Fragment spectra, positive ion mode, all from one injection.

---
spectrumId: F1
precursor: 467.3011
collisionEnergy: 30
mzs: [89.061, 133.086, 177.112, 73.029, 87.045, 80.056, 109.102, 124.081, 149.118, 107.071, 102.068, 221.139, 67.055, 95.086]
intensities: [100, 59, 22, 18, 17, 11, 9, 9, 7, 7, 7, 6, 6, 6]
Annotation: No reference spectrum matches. No confident formula. The spectrum may be mixed. Observed at 40.1 min.

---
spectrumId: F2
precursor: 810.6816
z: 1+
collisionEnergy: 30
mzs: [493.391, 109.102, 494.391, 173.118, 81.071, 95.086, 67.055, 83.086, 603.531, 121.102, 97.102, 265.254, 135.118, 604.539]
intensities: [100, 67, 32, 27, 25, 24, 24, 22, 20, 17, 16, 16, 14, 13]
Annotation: Tentative composition C48H92NO8+. Observed at 40.1 min.
Fragment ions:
67.055 C5H7+
81.071 C6H9+
83.086 C6H11+
95.086 C7H11+
97.102 C7H13+
109.102 C8H13+
121.102 C9H13+
135.118 C10H15+
173.118 C9H17O3+
265.254 C18H33O+
493.391 C30H53O5+

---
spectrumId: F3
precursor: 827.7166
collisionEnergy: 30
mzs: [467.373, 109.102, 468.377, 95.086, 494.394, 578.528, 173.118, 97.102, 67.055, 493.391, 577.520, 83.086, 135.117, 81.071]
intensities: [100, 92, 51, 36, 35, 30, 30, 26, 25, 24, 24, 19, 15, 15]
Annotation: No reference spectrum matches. No confident formula. Observed at 40.1 min.

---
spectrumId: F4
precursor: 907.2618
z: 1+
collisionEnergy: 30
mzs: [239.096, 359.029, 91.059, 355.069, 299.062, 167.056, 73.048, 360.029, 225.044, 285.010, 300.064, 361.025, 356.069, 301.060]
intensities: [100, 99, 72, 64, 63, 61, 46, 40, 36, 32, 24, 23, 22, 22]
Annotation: Reads as siloxane background ion. Observed at 40.1 min.

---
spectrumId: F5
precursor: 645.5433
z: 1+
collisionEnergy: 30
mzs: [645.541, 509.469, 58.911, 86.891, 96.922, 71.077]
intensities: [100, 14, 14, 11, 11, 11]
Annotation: Composition C39H74NaO5+; not identified further. This ion alone may not settle the call. Observed at 40.3 min.

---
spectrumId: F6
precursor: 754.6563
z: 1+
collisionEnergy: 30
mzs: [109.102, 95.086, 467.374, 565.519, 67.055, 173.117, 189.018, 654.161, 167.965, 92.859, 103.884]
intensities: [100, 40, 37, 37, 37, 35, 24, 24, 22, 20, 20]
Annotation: Tentative composition C45H88NO7+. Observed at 40.3 min.
Fragment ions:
67.055 C5H7+
95.086 C7H11+
109.102 C8H13+
173.117 C9H17O3+
467.374 C28H51O5+
565.519 C36H69O4+

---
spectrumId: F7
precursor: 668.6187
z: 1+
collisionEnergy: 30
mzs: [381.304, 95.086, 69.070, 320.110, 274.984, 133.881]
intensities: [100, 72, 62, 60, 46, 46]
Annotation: Tentative composition C41H82NO5+. Some main peaks are unassigned, so the spectrum may be mixed. Observed at 40.4 min.

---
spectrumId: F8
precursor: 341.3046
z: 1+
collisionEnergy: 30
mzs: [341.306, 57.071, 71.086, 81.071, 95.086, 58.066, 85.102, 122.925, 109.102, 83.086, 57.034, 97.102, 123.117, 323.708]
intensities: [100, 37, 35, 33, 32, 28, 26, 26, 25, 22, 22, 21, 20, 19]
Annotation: A weak lead: MG 18:0, C21H42O4, [M+H-H2O]+. Observed at 40.4 min.
Fragment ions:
57.034 C3H5O+
57.071 C4H9+
71.086 C5H11+
81.071 C6H9+
83.086 C6H11+
85.102 C6H13+
95.086 C7H11+
97.102 C7H13+
109.102 C8H13+
123.117 C9H15+
341.306 C21H41O3+ precursor

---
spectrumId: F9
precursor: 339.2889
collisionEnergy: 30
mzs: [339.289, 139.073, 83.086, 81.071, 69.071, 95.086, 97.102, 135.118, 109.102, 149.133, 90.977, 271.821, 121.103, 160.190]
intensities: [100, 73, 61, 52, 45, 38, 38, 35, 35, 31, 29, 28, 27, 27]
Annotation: Composition C21H39O3+; not identified further. Possibly formed in the source. Observed at 40.4 min.
Fragment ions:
69.071 C5H9+
81.071 C6H9+
83.086 C6H11+
95.086 C7H11+
97.102 C7H13+
109.102 C8H13+
149.133 C11H17+
339.289 C21H39O3+ precursor

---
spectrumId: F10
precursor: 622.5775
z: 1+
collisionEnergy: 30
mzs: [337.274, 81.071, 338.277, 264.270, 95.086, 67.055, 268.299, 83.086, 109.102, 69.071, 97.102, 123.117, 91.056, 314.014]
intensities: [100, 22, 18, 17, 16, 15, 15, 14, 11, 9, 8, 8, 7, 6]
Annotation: Tentative composition C39H76NO4+. This ion alone may not settle the call. Observed at 40.5 min.
Fragment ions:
67.055 C5H7+
69.071 C5H9+
81.071 C6H9+
83.086 C6H11+
95.086 C7H11+
97.102 C7H13+
109.102 C8H13+
123.117 C9H15+
264.270 C18H34N+
337.274 C21H37O3+

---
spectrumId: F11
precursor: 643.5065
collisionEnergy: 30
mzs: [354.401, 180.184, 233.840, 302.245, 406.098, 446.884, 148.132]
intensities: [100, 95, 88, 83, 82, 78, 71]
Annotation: Tentative composition C39H72KO4+. This ion alone may not settle the call. Some main peaks are unassigned, so the spectrum may be mixed. Observed at 40.6 min.

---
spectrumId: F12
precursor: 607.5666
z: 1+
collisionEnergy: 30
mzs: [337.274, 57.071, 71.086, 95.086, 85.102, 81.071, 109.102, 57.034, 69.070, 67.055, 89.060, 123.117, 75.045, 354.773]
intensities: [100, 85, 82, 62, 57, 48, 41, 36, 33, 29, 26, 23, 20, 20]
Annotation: Ion C39H75O4+, likely [M+H-H2O]+ of C39H76O5; structure open. Likely class: Glycerolipids. Observed at 40.7 min.
Fragment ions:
57.034 C3H5O+
57.071 C4H9+
67.055 C5H7+
69.070 C5H9+
71.086 C5H11+
75.045 C3H7O2+
81.071 C6H9+
85.102 C6H13+
95.086 C7H11+
109.102 C8H13+
123.117 C9H15+
337.274 C21H37O3+

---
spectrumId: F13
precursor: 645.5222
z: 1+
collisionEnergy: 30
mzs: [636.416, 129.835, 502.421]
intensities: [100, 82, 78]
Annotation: Composition C39H74KO4+; not identified further. This ion alone may not settle the call. Some main peaks are unassigned, so the spectrum may be mixed. Observed at 40.7 min.

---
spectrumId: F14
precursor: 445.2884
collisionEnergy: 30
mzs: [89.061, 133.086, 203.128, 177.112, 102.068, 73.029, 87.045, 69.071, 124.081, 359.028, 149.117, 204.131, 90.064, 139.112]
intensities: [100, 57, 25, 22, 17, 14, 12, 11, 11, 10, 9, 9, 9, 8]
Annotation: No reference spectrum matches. No confident formula. Observed at 40.7 min.

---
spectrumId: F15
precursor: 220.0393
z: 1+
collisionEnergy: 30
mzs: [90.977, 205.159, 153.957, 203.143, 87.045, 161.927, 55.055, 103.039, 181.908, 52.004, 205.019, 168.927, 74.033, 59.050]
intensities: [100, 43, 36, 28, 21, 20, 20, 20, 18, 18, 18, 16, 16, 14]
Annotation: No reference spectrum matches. No confident formula. Observed at 40.8 min.

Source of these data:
Species named by the depositors: Reticulitermes speratus
Mass spectrometer: Q Exactive
Sample metadata: organism: Reticulitermes speratus; sex: female; isolate: SQMC_MT552
Repository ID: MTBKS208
